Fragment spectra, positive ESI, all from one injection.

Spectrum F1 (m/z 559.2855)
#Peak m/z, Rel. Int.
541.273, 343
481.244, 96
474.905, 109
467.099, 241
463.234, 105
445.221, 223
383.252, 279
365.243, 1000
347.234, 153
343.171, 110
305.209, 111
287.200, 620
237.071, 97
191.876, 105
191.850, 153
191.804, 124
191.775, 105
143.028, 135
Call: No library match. Formula: undetermined. Losses from the precursor: H2O to 541.273, C6H8O6 to 383.252. It comes off at 5.9 min.

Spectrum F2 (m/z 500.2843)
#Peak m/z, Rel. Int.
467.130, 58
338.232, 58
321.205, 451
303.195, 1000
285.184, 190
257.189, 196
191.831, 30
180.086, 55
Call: Likely formula C25H38O9 ([M+NH4]+, ion C25H42NO9+). It comes off at 6.4 min.
Assigned peaks: 180.086 = C6H14NO5+; 257.189 = C18H25O+; 303.195 = C19H27O3+; 321.205 = C19H29O4+; 338.232 = C19H32NO4+

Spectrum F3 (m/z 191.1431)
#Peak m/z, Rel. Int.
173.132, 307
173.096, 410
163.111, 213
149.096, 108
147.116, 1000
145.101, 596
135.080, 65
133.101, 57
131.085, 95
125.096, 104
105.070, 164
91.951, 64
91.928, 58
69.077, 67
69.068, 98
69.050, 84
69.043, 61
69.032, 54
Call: Likely formula C13H18O ([M+H]+, ion C13H19O+). It comes off at 6.7 min.
Structure candidates for C13H18O [M+H]+, most likely first: 4-[(E)-but-2-enylidene]-3,5,5-trimethylcyclohex-2-en-1-one, CC=CC=C1C(C)=CC(=O)CC1(C)C (32%); tetracyclo[7.3.1.02,5.05,10]tridecan-4-one, O=C1CC2C3CCC4C(CCCC142)C3 (16%); not listed (52%)
Assigned peaks: 105.070 = C8H9+ loss of C5H10O; 125.096 = C8H13O+ loss of C5H6; 131.085 = C10H11+ loss of C3H8O; 133.101 = C10H13+ loss of C3H6O; 135.080 = C9H11O+ loss of C4H8; 145.101 = C11H13+ loss of C2H6O; 147.116 = C11H15+ loss of C2H4O; 149.096 = C10H13O+ loss of C3H6; 163.111 = C11H15O+ loss of C2H4; 173.132 = C13H17+ loss of H2O

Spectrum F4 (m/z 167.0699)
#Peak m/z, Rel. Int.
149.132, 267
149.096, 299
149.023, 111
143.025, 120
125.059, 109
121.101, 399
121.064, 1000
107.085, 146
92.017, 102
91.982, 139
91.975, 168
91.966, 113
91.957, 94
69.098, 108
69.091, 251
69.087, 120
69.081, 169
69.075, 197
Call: Ion formula C9H11O3+; adduct and structure open. Much of the strong signal is not assigned to this ion. It comes off at 6.8 min.

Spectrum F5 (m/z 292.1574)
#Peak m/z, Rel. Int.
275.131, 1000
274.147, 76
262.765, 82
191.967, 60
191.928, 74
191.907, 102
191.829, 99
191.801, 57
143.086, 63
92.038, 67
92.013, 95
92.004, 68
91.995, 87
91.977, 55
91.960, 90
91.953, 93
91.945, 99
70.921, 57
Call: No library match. Formula candidates: C13H26NO4S+, score 0.15. Losses from the precursor: NH3 to 275.131. It comes off at 7.5 min.

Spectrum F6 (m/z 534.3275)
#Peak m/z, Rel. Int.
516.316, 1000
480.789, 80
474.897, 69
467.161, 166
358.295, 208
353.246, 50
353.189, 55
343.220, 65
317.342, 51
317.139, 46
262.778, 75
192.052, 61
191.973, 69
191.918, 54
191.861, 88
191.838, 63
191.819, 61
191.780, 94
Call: Ion formula probably C26H48NO10+. A better scan would help confirm this. It comes off at 8.0 min.
Assigned peaks: 353.246 = C24H33O2+; 358.295 = C20H40NO4+; 516.316 = C26H46NO9+ loss of H2O

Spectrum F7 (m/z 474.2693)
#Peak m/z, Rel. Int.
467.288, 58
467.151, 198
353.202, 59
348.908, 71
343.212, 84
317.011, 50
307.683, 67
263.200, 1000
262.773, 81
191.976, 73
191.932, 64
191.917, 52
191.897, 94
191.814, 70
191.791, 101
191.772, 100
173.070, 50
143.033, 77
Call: Ion formula probably C23H40NO9+. It comes off at 8.8 min.
Assigned peaks: 263.200 = C17H27O2+

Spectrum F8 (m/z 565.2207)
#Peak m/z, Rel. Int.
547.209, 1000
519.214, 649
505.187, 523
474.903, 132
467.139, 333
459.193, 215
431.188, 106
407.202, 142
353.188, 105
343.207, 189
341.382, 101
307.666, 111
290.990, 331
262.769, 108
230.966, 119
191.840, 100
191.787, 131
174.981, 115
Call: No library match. Formula candidates: C27H37N2O9S+, score 0.21. Losses from the precursor: H2O to 547.209, CH2O2 to 519.214. It comes off at 10.1 min.

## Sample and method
Species: Homo sapiens
MS platform: LTQ Orbitrap
Run details: material: urine; treatment: bilberry (Vaccinium myrtillus) supplement; time: 0 min; method: positive ionization, DDA, LTQ Orbitrap
Dataset: FBMN Bilberry Blueberry Intervention Human Trial Urine
